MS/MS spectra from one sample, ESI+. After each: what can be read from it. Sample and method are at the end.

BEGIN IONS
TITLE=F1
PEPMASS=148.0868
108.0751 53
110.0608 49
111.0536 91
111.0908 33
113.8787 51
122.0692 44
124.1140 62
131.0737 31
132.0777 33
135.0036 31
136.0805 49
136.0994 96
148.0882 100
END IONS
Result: Tentative composition C8H10N3+. This scan alone may not settle the call. Some main peaks are unassigned, so the spectrum may be mixed. The spectrum may be mixed. It comes off at 11.9 min. Collision energy 15.

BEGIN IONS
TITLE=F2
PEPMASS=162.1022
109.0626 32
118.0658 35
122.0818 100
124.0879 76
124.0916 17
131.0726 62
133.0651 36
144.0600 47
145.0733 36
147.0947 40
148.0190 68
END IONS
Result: Tentative composition C9H12N3+. This scan alone may not settle the call. Some main peaks are unassigned, so the spectrum may be mixed. The spectrum may be mixed. It comes off at 11.9 min. Collision energy 15.

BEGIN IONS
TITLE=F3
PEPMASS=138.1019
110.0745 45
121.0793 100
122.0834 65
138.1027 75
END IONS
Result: The ion is C7H12N3+. This scan alone may not settle the call. The spectrum may be mixed. It comes off at 11.9 min. Collision energy 15.

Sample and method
Acquired on: Waters SYNAPT G2-S
